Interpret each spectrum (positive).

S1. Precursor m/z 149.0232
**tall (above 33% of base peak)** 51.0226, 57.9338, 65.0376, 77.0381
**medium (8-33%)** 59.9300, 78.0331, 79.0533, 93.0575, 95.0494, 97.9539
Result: Ion formula C8H5O3+; adduct and structure open. Some main peaks are unassigned, so the spectrum may be mixed. Retention 15.9 min.

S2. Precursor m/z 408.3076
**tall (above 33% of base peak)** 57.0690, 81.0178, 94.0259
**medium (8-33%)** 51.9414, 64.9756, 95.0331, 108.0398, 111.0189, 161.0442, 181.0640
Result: Small ions: 111.0189 C4H3N2O2+. No formula scored well. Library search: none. Retention 15.7 min.

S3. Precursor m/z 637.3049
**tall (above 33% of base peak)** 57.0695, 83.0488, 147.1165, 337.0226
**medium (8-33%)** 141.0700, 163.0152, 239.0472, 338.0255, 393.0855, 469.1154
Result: Best ion formula, uncertain: C33H51O8P2+. (p = 0.66). Retention 15.7 min.
Possible structures for C33H50O8P2 [M+H]+ (probability): CC(C)(C)c1ccc(OP2(=O)OCC3(CO2)COP(=O)(Oc2ccc(C(C)(C)C)cc2C(C)(C)C)OC3)c(C(C)(C)C)c1, p=49% | other, p=51%
Assigned peaks: m/z 469.1154 C21H27O8P2+ | m/z 393.0855 C15H23O8P2+ | m/z 337.0226 C11H15O8P2+ | m/z 239.0472 C11H12O4P+ | m/z 163.0152 C5H8O4P+ | m/z 147.1165 C11H15+ | m/z 141.0700 C11H9+ | m/z 83.0488 C5H7O+ | m/z 57.0695 C4H9+

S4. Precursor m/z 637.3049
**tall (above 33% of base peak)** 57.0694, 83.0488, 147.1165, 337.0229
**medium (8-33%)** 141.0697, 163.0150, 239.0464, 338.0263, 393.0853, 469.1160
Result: Best ion formula, uncertain: C33H51O8P2+. (p = 0.66). Retention 15.6 min.
Possible structures for C33H50O8P2 [M+H]+ (probability): CC(C)(C)c1ccc(OP2(=O)OCC3(CO2)COP(=O)(Oc2ccc(C(C)(C)C)cc2C(C)(C)C)OC3)c(C(C)(C)C)c1, p=49% | other, p=51%
Assigned peaks: m/z 469.1160 C21H27O8P2+ | m/z 393.0853 C15H23O8P2+ | m/z 337.0229 C11H15O8P2+ | m/z 239.0464 C11H12O4P+ | m/z 163.0150 C5H8O4P+ | m/z 147.1165 C11H15+ | m/z 141.0697 C11H9+ | m/z 83.0488 C5H7O+ | m/z 57.0694 C4H9+

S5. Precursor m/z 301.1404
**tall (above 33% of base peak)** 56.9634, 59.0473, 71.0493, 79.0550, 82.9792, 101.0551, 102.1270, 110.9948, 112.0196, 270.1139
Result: Best ion formula, uncertain: C16H22NaO4+. A better scan would help confirm this. Some main peaks are unassigned, so the spectrum may be mixed. Retention 15.8 min.

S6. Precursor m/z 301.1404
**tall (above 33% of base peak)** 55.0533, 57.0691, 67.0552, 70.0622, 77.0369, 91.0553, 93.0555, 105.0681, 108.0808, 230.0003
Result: Best ion formula, uncertain: C16H22NaO4+. Retention 15.7 min.

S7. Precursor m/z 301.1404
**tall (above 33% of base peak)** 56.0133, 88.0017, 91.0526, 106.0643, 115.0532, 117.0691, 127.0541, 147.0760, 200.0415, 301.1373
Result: Small ions: 147.0760 C5H11N2O3+, 117.0691 C9H9+, 106.0643 C7H8N+, 56.0133 C2H2NO+. No formula scored well. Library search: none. Retention 15.9 min.

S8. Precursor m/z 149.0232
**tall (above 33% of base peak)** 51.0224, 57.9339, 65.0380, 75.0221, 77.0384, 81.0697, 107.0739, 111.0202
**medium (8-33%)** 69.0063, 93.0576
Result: Ion formula C8H5O3+; adduct and structure open. Some main peaks are unassigned, so the spectrum may be mixed. Retention 15.8 min.

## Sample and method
Listed for the study as a whole: bacterial community associated with wheatgrass, Agropyron cristatum
Mass spectrometer: Agilent iFunnel 6550 Q-ToF LC/MS System
Study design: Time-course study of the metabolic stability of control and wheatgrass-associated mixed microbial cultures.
Material: mixed microbial culture
Dataset: Metabolic output from Wheatgrass Mixed Microbial Culture
Repository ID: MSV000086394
